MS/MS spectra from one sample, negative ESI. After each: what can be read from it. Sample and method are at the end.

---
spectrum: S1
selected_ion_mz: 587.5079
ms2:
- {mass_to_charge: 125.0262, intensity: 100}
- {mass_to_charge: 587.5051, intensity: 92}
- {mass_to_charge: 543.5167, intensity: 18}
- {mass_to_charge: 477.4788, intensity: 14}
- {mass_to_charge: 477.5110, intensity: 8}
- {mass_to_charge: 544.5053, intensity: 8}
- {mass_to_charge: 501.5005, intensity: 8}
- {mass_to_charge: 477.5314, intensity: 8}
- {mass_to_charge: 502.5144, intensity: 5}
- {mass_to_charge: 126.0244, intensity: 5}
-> The ion is C38H67O4-. This scan alone may not settle the call. Much of the strong signal is not assigned to this ion. Observed at 6.0 min. Energy setting: 20.

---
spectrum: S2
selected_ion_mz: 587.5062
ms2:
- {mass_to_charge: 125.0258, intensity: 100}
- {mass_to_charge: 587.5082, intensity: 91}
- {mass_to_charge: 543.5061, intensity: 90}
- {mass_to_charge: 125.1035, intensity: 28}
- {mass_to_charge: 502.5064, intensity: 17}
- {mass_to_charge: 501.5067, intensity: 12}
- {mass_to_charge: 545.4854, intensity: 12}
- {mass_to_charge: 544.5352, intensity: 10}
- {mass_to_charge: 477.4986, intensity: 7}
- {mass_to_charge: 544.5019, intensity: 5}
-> The ion is C38H67O4-. This scan alone may not settle the call. Observed at 6.0 min. Energy setting: 20.

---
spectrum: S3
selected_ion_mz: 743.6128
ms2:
- {mass_to_charge: 279.2337, intensity: 100, ann: "C18H31O2-"}
- {mass_to_charge: 278.2214, intensity: 25}
- {mass_to_charge: 655.4205, intensity: 23}
- {mass_to_charge: 281.2275, intensity: 21, ann: "C21H29-"}
- {mass_to_charge: 285.1255, intensity: 18}
- {mass_to_charge: 323.2035, intensity: 18, ann: "C22H27O2-"}
-> Tentative composition C47H83O6-. This scan alone may not settle the call. Estimated probability 0.70. Observed at 5.7 min. Energy setting: 20.

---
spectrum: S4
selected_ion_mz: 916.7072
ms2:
- {mass_to_charge: 870.7002, intensity: 100, ann: "C50H96NO10- loss of CH2O2"}
- {mass_to_charge: 871.7319, intensity: 63}
- {mass_to_charge: 872.6894, intensity: 38, ann: "C49H94NO11- loss of C2H4O"}
- {mass_to_charge: 690.6465, intensity: 27, ann: "C44H84NO4-"}
- {mass_to_charge: 101.0268, intensity: 15}
- {mass_to_charge: 411.3881, intensity: 13}
- {mass_to_charge: 466.4636, intensity: 12, ann: "C30H60NO2-"}
- {mass_to_charge: 227.1870, intensity: 11}
- {mass_to_charge: 914.6596, intensity: 10}
- {mass_to_charge: 466.4235, intensity: 9, ann: "C29H56NO3-"}
-> Tentative composition C51H98NO12-. Estimated probability 0.81. Observed at 5.8 min. Energy setting: 20.

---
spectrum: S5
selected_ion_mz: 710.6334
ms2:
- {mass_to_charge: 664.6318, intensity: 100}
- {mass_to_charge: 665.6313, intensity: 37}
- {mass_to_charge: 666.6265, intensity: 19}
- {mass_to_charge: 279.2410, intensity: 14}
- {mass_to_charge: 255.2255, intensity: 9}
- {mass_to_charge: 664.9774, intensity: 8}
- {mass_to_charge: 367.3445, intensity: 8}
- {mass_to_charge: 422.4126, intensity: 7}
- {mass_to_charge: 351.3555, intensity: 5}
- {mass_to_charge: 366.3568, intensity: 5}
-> Tentative composition C43H84NO6-. Observed at 6.0 min. Energy setting: 20.

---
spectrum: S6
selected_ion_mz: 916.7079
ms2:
- {mass_to_charge: 466.4356, intensity: 100}
- {mass_to_charge: 870.7163, intensity: 76}
- {mass_to_charge: 393.3784, intensity: 33}
- {mass_to_charge: 871.7039, intensity: 31}
- {mass_to_charge: 179.0600, intensity: 24}
- {mass_to_charge: 223.1989, intensity: 16}
- {mass_to_charge: 101.0224, intensity: 15}
- {mass_to_charge: 709.6712, intensity: 13, ann: "C45H89O5-"}
- {mass_to_charge: 161.0502, intensity: 12}
-> Tentative composition C51H98NO12-. Estimated probability 0.59. Observed at 5.8 min. Energy setting: 20.

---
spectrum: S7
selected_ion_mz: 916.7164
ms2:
- {mass_to_charge: 870.7010, intensity: 100, ann: "C50H96NO10- loss of CH2O2"}
- {mass_to_charge: 161.0422, intensity: 23}
- {mass_to_charge: 467.4207, intensity: 22}
- {mass_to_charge: 871.6801, intensity: 19, ann: "C50H95O11- loss of CH3NO"}
- {mass_to_charge: 279.1930, intensity: 17}
- {mass_to_charge: 871.7232, intensity: 17}
- {mass_to_charge: 466.4079, intensity: 15, ann: "C32H52NO-"}
- {mass_to_charge: 591.1790, intensity: 9}
- {mass_to_charge: 137.0951, intensity: 8}
- {mass_to_charge: 812.6196, intensity: 7, ann: "C46H86NO10-"}
-> Tentative composition C51H98NO12-. Estimated probability 0.72. Observed at 5.8 min. Energy setting: 20.

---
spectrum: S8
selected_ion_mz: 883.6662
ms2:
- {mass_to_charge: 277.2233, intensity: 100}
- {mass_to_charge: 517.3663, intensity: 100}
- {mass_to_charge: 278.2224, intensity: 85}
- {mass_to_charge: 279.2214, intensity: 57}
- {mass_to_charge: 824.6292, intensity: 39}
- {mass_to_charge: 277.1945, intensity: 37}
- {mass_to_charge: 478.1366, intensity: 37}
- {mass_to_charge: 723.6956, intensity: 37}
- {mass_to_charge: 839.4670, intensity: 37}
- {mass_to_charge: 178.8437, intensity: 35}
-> Tentative composition C54H91O9-. This scan alone may not settle the call. Much of the strong signal is not assigned to this ion. Observed at 6.0 min. Energy setting: 20.

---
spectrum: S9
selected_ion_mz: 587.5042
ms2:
- {mass_to_charge: 125.0254, intensity: 100, ann: "C6H5O3-"}
- {mass_to_charge: 587.5068, intensity: 56, ann: "C38H67O4- precursor"}
- {mass_to_charge: 126.0274, intensity: 8}
- {mass_to_charge: 544.5287, intensity: 7}
- {mass_to_charge: 123.0458, intensity: 6, ann: "C7H7O2-"}
- {mass_to_charge: 543.5358, intensity: 5}
- {mass_to_charge: 477.5121, intensity: 5}
- {mass_to_charge: 502.5046, intensity: 4}
- {mass_to_charge: 501.5077, intensity: 3}
- {mass_to_charge: 505.4909, intensity: 3}
-> Likely formula C38H68O4 ([M-H]-, ion C38H67O4-). This scan alone may not settle the call. Estimated probability 0.85. Observed at 6.0 min. Energy setting: 20.

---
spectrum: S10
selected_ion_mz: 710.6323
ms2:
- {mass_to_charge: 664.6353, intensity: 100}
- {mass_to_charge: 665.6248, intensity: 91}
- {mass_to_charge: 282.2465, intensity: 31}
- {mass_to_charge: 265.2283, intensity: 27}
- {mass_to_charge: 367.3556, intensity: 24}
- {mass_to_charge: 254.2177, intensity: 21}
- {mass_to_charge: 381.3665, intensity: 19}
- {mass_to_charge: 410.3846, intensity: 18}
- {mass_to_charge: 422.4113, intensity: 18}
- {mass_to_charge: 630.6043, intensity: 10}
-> Tentative composition C43H84NO6-. Observed at 5.9 min. Energy setting: 20.

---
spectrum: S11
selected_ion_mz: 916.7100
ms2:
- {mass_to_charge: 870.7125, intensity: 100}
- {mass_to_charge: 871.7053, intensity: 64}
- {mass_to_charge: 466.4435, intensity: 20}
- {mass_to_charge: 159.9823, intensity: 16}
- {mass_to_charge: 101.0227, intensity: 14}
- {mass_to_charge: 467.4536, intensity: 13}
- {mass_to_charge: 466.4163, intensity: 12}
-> The ion is C51H98NO12-. Observed at 5.8 min. Energy setting: 20.

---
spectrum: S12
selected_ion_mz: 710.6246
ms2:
- {mass_to_charge: 616.5982, intensity: 100, ann: "C41H78NO2- loss of C2H6O4"}
- {mass_to_charge: 664.6200, intensity: 65, ann: "C42H82NO4- loss of CH2O2"}
- {mass_to_charge: 665.6044, intensity: 42, ann: "C42H81O5- loss of CH3NO"}
- {mass_to_charge: 422.4059, intensity: 36}
- {mass_to_charge: 423.3933, intensity: 35}
- {mass_to_charge: 410.4001, intensity: 22, ann: "C26H52NO2-"}
- {mass_to_charge: 422.4610, intensity: 20}
- {mass_to_charge: 366.3720, intensity: 18, ann: "C24H48NO-"}
- {mass_to_charge: 424.4121, intensity: 18, ann: "C27H54NO2-"}
- {mass_to_charge: 479.7827, intensity: 16}
-> Tentative composition C43H84NO6-. This scan alone may not settle the call. Estimated probability 0.89. Observed at 5.9 min. Energy setting: 20.

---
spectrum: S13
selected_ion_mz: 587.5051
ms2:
- {mass_to_charge: 125.0245, intensity: 100, ann: "C6H5O3-"}
- {mass_to_charge: 587.5076, intensity: 59, ann: "C38H67O4- precursor"}
- {mass_to_charge: 477.5161, intensity: 11}
- {mass_to_charge: 543.5152, intensity: 11, ann: "C37H67O2- loss of CO2"}
- {mass_to_charge: 544.5391, intensity: 8}
- {mass_to_charge: 192.9944, intensity: 5}
- {mass_to_charge: 545.5093, intensity: 5}
- {mass_to_charge: 126.0263, intensity: 3}
- {mass_to_charge: 477.4818, intensity: 3}
-> Likely formula C38H68O4 ([M-H]-, ion C38H67O4-). This scan alone may not settle the call. Estimated probability 0.92. Observed at 6.0 min. Energy setting: 20.

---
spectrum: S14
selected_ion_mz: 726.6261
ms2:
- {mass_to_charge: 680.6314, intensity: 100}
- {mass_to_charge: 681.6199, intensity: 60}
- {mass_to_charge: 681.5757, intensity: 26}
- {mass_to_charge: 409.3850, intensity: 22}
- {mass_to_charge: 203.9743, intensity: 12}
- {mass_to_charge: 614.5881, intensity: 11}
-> The ion is C43H84NO7-. This scan alone may not settle the call. Much of the strong signal is not assigned to this ion. Observed at 5.7 min. Energy setting: 20.

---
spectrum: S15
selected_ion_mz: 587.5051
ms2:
- {mass_to_charge: 587.5081, intensity: 100, ann: "C38H67O4- precursor"}
- {mass_to_charge: 125.0234, intensity: 80, ann: "C6H5O3-"}
- {mass_to_charge: 543.5231, intensity: 17}
- {mass_to_charge: 477.4992, intensity: 12}
- {mass_to_charge: 126.0288, intensity: 10}
- {mass_to_charge: 544.5215, intensity: 8}
- {mass_to_charge: 123.0403, intensity: 4}
- {mass_to_charge: 545.5110, intensity: 4}
- {mass_to_charge: 543.4888, intensity: 4}
- {mass_to_charge: 165.0674, intensity: 4}
-> Likely formula C38H68O4 ([M-H]-, ion C38H67O4-). This scan alone may not settle the call. Estimated probability 0.82. Observed at 6.0 min. Energy setting: 20.

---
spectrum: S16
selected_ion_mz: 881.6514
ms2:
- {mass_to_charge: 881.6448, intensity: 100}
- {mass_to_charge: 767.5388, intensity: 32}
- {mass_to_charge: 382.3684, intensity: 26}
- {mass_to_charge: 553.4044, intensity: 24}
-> Tentative composition C54H89O9-. This scan alone may not settle the call. Observed at 5.7 min. Energy setting: 20.

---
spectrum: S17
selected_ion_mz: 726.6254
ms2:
- {mass_to_charge: 680.6202, intensity: 100, ann: "C42H82NO5- loss of CH2O2"}
- {mass_to_charge: 374.3738, intensity: 13}
- {mass_to_charge: 682.6332, intensity: 11, ann: "C42H84NO5- loss of CO2"}
- {mass_to_charge: 680.5739, intensity: 9}
-> Tentative composition C43H84NO7-. Likely class: Sphingolipids. Estimated probability 0.86. Observed at 5.7 min. Energy setting: 20.

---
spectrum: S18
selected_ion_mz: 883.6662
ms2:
- {mass_to_charge: 824.6424, intensity: 100}
- {mass_to_charge: 480.4341, intensity: 74}
- {mass_to_charge: 299.8617, intensity: 59}
- {mass_to_charge: 279.2381, intensity: 57}
- {mass_to_charge: 339.2885, intensity: 43, ann: "C21H39O3-"}
- {mass_to_charge: 368.3628, intensity: 34}
- {mass_to_charge: 480.4515, intensity: 34}
- {mass_to_charge: 517.3912, intensity: 32, ann: "C32H53O5-"}
-> Tentative composition C54H91O9-. This scan alone may not settle the call. Estimated probability 0.70. Observed at 6.0 min. Energy setting: 20.

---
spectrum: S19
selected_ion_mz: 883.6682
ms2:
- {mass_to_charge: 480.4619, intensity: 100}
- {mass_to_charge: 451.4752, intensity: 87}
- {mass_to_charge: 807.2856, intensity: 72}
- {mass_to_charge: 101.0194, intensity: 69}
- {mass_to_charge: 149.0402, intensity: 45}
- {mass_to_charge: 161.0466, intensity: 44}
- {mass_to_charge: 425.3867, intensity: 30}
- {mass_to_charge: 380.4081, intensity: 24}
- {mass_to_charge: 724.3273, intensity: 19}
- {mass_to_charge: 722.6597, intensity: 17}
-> Tentative composition C54H91O9-. This scan alone may not settle the call. Much of the strong signal is not assigned to this ion. Observed at 6.0 min. Energy setting: 20.

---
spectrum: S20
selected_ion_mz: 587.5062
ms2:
- {mass_to_charge: 587.5060, intensity: 100, ann: "C38H67O4- precursor"}
- {mass_to_charge: 125.0256, intensity: 76, ann: "C6H5O3-"}
- {mass_to_charge: 543.5170, intensity: 14, ann: "C37H67O2- loss of CO2"}
- {mass_to_charge: 125.1027, intensity: 12}
- {mass_to_charge: 126.0271, intensity: 9}
- {mass_to_charge: 544.5231, intensity: 8}
- {mass_to_charge: 478.5026, intensity: 6}
- {mass_to_charge: 544.4870, intensity: 6}
- {mass_to_charge: 477.5018, intensity: 5}
- {mass_to_charge: 545.5053, intensity: 4}
-> Likely formula C38H68O4 ([M-H]-, ion C38H67O4-). This scan alone may not settle the call. Estimated probability 0.82. Observed at 6.0 min. Energy setting: 20.

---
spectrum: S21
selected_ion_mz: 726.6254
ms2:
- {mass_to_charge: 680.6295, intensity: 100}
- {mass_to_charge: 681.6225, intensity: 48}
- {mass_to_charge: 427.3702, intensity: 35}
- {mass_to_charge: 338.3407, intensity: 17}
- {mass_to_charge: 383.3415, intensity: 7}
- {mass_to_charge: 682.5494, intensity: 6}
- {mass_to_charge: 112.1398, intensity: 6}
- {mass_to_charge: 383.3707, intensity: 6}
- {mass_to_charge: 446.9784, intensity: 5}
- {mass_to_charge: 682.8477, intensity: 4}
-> The ion is C43H84NO7-. Observed at 5.7 min. Energy setting: 20.

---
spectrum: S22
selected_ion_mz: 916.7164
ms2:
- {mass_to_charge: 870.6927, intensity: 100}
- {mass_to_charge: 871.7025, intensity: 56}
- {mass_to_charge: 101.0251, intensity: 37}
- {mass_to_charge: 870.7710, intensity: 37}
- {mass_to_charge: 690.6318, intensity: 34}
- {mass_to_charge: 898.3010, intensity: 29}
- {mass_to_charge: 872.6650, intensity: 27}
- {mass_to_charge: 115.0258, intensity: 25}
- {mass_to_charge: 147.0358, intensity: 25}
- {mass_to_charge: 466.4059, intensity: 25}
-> Tentative composition C51H98NO12-. Much of the strong signal is not assigned to this ion. Observed at 5.8 min. Energy setting: 20.

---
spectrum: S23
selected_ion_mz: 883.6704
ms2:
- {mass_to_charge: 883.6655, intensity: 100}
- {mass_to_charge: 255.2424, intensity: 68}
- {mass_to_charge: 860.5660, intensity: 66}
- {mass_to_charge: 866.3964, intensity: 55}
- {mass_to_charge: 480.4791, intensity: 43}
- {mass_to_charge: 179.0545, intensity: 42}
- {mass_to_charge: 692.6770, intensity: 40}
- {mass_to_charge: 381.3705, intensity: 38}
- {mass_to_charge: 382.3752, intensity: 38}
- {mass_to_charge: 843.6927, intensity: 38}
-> Tentative composition C54H91O9-. This scan alone may not settle the call. Much of the strong signal is not assigned to this ion. Observed at 6.0 min. Energy setting: 20.

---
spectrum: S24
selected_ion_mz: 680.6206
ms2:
- {mass_to_charge: 680.6201, intensity: 100, ann: "C42H82NO5- precursor"}
- {mass_to_charge: 383.3543, intensity: 34, ann: "C24H47O3-"}
- {mass_to_charge: 337.3411, intensity: 21}
- {mass_to_charge: 426.3923, intensity: 17, ann: "C26H52NO3-"}
- {mass_to_charge: 438.3947, intensity: 17, ann: "C27H52NO3-"}
- {mass_to_charge: 384.3618, intensity: 13}
- {mass_to_charge: 337.3555, intensity: 13}
- {mass_to_charge: 253.2213, intensity: 8}
- {mass_to_charge: 338.3532, intensity: 8}
- {mass_to_charge: 265.2131, intensity: 7}
-> Likely formula C42H83NO5 ([M-H]-, ion C42H82NO5-). Likely class: Sphingolipids. This scan alone may not settle the call. Estimated probability 0.92. Observed at 5.7 min. Energy setting: 20.

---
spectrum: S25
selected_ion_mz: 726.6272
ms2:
- {mass_to_charge: 681.6683, intensity: 100}
- {mass_to_charge: 152.9830, intensity: 71}
- {mass_to_charge: 383.3509, intensity: 51, ann: "C24H47O3-"}
- {mass_to_charge: 680.6140, intensity: 26, ann: "C42H82NO5- loss of CH2O2"}
- {mass_to_charge: 438.3817, intensity: 20}
- {mass_to_charge: 378.3685, intensity: 16}
- {mass_to_charge: 662.5742, intensity: 14, ann: "C41H76NO5- loss of C2H8O2"}
- {mass_to_charge: 486.3802, intensity: 12, ann: "C27H52NO6-"}
- {mass_to_charge: 424.3616, intensity: 11}
- {mass_to_charge: 408.3864, intensity: 11, ann: "C26H50NO2-"}
-> Tentative composition C43H84NO7-. Estimated probability 0.73. Observed at 5.7 min. Energy setting: 20.

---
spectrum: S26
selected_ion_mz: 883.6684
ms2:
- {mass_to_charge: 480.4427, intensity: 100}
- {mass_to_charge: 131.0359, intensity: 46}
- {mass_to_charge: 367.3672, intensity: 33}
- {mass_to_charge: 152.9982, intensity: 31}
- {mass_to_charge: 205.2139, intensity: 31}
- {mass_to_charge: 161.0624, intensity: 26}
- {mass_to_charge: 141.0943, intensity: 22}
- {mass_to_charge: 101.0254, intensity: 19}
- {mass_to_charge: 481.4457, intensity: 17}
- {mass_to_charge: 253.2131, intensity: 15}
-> Tentative composition C54H91O9-. This scan alone may not settle the call. Much of the strong signal is not assigned to this ion. Observed at 6.0 min. Energy setting: 20.

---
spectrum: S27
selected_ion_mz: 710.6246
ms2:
- {mass_to_charge: 664.6292, intensity: 100, ann: "C42H82NO4- loss of CH2O2"}
- {mass_to_charge: 665.6274, intensity: 73}
- {mass_to_charge: 366.3485, intensity: 17}
- {mass_to_charge: 410.4117, intensity: 15}
- {mass_to_charge: 253.2196, intensity: 15, ann: "C16H29O2-"}
- {mass_to_charge: 392.3863, intensity: 9, ann: "C26H50NO-"}
- {mass_to_charge: 248.2244, intensity: 8, ann: "C13H30NO3-"}
- {mass_to_charge: 664.5795, intensity: 8}
- {mass_to_charge: 368.3642, intensity: 8}
- {mass_to_charge: 422.4028, intensity: 7, ann: "C27H52NO2-"}
-> Tentative composition C43H84NO6-. This scan alone may not settle the call. Estimated probability 0.83. Observed at 5.9 min. Energy setting: 20.

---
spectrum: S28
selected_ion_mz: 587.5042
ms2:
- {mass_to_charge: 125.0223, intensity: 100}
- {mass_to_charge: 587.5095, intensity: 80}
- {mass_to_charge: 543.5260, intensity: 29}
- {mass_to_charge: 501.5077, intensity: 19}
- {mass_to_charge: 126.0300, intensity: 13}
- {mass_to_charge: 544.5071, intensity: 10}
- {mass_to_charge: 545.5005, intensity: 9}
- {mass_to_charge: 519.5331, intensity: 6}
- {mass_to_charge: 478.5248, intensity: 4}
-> Tentative composition C38H67O4-. This scan alone may not settle the call. Much of the strong signal is not assigned to this ion. Observed at 6.0 min. Energy setting: 20.

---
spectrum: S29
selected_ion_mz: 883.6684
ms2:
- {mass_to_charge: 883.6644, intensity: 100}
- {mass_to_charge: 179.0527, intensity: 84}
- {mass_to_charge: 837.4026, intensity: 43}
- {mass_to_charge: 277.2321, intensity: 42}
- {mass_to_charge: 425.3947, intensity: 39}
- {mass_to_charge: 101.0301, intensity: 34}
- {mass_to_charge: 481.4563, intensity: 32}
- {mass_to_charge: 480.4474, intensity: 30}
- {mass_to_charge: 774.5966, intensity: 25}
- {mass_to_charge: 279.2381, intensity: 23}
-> Tentative composition C54H91O9-. This scan alone may not settle the call. Much of the strong signal is not assigned to this ion. Observed at 6.0 min. Energy setting: 20.

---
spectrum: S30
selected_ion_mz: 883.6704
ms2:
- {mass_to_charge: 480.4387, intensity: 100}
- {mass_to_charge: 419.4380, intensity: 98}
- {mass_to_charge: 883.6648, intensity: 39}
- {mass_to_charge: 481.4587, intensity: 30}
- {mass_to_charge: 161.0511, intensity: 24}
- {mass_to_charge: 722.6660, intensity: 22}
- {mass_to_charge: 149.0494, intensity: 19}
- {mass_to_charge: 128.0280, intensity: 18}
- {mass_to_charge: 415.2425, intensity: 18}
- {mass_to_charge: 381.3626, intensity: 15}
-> Tentative composition C54H91O9-. This scan alone may not settle the call. Much of the strong signal is not assigned to this ion. Observed at 6.0 min. Energy setting: 20.

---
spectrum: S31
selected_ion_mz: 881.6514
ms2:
- {mass_to_charge: 535.3874, intensity: 100, ann: "C28H55O9-"}
- {mass_to_charge: 476.2695, intensity: 97}
- {mass_to_charge: 277.2184, intensity: 85, ann: "C18H29O2-"}
- {mass_to_charge: 838.7022, intensity: 78}
- {mass_to_charge: 517.3674, intensity: 51, ann: "C35H49O3-"}
- {mass_to_charge: 208.0386, intensity: 49}
- {mass_to_charge: 367.3722, intensity: 46}
- {mass_to_charge: 277.2419, intensity: 43}
- {mass_to_charge: 483.4240, intensity: 42, ann: "C33H55O2-"}
- {mass_to_charge: 795.5659, intensity: 42}
-> [M+HCOO]- of C53H88O7; probably CCC=CCC=CCC=CCCCCCCCC(=O)OCC1OC(OC2CCC3(C)C(=CCC4C3CCC3(C)C(C(C)CCC(CC)C(C)C)CCC43)C2)C(O)C(O)C1O or a near isomer. This scan alone may not settle the call. Estimated probability 0.73. Observed at 5.7 min. Energy setting: 20.
Structure candidates for C53H88O7 [M+HCOO]-, most likely first: CCC=CCC=CCC=CCCCCCCCC(=O)OCC1OC(OC2CCC3(C)C(=CCC4C3CCC3(C)C(C(C)CCC(CC)C(C)C)CCC43)C2)C(O)C(O)C1O 0.25; other 0.75

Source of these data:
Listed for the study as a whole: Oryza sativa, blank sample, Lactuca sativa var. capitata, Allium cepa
Instrument: Waters Xevo G2 Q-Tof
Sample metadata: cultivar: Kintaro; growth med: soil (promix and vermiculite); organism: Cucumis melo var. makuwa
Project: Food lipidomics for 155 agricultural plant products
